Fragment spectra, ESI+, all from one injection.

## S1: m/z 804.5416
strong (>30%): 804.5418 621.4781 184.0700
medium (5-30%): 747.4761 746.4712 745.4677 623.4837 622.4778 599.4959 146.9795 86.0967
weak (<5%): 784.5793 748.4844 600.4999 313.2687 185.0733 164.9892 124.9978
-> Mass differences fit C3H9N to 745.4677. Fragments with one fitting formula: 86.0967 C5H12N+. Elutes at 9.6 min.

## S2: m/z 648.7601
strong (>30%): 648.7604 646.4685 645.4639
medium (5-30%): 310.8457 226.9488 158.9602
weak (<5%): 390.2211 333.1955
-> Likely inorganic or metal-containing ion. A better scan would help confirm this. Confidence 0.78. Elutes at 10.0 min.

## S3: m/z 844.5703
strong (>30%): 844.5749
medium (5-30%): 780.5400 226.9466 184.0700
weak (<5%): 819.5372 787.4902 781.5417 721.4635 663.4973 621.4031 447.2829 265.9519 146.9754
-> Tentative composition C45H83NO11P+. A better scan would help confirm this. Elutes at 10.0 min.

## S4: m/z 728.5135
strong (>30%): 184.0705
medium (5-30%): 728.5103 669.4399 363.2863 [C21H40NaO3+] 146.9802
weak (<5%): 670.4446 545.4456 524.4746 523.4658 337.2694 185.0737 86.0971
-> Tentative composition C38H76NNaO8P+. Confidence 0.75. Elutes at 9.5 min.

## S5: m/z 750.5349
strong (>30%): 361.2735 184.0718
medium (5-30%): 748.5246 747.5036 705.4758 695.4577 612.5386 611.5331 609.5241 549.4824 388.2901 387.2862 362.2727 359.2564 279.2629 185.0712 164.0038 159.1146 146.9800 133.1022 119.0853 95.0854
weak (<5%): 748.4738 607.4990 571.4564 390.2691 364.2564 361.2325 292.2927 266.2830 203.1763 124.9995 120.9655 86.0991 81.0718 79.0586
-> Fragments with one fitting formula: 119.0853 C9H11+, 95.0854 C7H11+. Elutes at 9.1 min.

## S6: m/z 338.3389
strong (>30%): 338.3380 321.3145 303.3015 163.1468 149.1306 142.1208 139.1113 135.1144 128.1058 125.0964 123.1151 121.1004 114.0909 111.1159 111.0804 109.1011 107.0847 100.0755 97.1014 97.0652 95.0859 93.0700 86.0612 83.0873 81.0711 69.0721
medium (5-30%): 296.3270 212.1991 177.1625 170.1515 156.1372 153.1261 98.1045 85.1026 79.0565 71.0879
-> Mass differences fit H2O + NH3 to 303.3015, C2H2O to 296.3270. Fragments with one fitting formula: 125.0964 C8H13O+, 121.1004 C9H13+, 111.1159 C8H15+, 109.1011 C8H13+, 107.0847 C8H11+, 97.1014 C7H13+, 97.0652 C6H9O+, 95.0859 C7H11+, 93.0700 C7H9+. Elutes at 9.1 min.

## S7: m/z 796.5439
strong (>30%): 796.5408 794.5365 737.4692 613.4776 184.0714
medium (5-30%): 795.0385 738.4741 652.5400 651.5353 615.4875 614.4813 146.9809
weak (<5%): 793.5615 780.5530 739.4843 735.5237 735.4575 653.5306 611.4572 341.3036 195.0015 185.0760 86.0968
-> Mass differences fit C3H9N to 737.4692. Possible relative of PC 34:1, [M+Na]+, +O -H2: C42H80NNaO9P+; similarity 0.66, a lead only. Elutes at 9.0 min.

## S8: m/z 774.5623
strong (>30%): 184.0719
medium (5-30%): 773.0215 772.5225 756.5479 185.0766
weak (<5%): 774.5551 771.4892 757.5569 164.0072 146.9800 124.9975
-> Tentative composition C42H81NO9P+. Confidence 0.54. Elutes at 9.0 min.

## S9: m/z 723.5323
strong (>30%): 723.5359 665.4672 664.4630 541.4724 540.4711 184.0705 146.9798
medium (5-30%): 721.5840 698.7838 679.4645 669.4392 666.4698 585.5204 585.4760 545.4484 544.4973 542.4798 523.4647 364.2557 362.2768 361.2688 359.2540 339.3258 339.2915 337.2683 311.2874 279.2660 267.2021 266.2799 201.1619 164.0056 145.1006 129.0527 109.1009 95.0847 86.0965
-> Fragments with one fitting formula: 145.1006 C11H13+, 109.1009 C8H13+, 95.0847 C7H11+, 86.0965 C5H12N+. Elutes at 9.3 min.

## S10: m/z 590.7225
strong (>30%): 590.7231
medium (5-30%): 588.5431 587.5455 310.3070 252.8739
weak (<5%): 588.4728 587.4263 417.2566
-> Likely inorganic or metal-containing ion. A better scan would help confirm this. Confidence 0.78. Elutes at 9.3 min.

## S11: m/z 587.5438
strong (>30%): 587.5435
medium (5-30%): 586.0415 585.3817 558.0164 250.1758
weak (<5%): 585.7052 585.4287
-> Likely inorganic or metal-containing ion. A better scan would help confirm this. Confidence 0.57. Elutes at 9.4 min.

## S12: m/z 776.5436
strong (>30%): 721.4677 597.4774 575.4968 184.0701 146.9791 [C3HNO6+•]
medium (5-30%): 722.4743 598.4827 576.4984 386.2717 385.2690 [C18H42O6P+] 164.9882 86.0967 [C5H12N+]
weak (<5%): 774.5498 774.5001 773.4868 635.5291 575.4160 465.2316 393.2909 392.2888 307.2947 263.2296 239.2333 185.0728 147.9842 124.9980 109.1000
-> Tentative composition C41H79NO10P+. The call may need more than this one scan. Confidence 0.66. Elutes at 9.7 min.
Chance of each structure for C41H78NO10P [M+H]+: 0.34 CCCCCCCCCC=CCCCCCCCC(=O)NC(COP(=O)(O)OCC(O)COC(=O)CCCCCCCCCCCCCCC)C(=O)O; 0.66 none of these

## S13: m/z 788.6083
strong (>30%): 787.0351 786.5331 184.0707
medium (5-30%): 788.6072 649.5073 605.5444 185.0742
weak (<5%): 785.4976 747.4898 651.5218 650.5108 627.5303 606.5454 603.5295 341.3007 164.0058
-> Tentative composition C44H85NO8P+. What was isolated is the M+2 isotope of that ion. Elutes at 9.5 min.

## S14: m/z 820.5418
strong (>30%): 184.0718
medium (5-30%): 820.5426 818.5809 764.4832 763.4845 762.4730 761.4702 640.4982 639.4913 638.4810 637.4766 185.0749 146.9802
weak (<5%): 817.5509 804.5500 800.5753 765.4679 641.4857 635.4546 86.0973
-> Ion formula C44H80NNaO9P+; adduct and structure open. A better scan would help confirm this. Elutes at 9.0 min.

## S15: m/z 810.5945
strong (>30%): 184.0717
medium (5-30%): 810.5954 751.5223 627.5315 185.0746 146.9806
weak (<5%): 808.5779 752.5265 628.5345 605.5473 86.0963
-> Ion formula C44H86NNaO8P+; adduct and structure open. Elutes at 9.0 min.

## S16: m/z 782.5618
strong (>30%): 184.0705
medium (5-30%): 782.5598 [precursor] 780.5437 721.4715 597.4788 185.0740 146.9798
weak (<5%): 722.4744 598.4813 576.5008 575.4990 [C35H68NaO4+] 86.0976
-> Tentative composition C42H82NNaO8P+. A better scan would help confirm this. Confidence 0.72. Elutes at 9.5 min.

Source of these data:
Species: Mus musculus
Mass spectrometer: impact
Preparation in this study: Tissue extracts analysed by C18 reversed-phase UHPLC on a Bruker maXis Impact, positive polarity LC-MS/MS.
Sample: treatment: GBS colonization; material: uterus; method: C18 RP-UHPLC positive maXis Impact
Keywords: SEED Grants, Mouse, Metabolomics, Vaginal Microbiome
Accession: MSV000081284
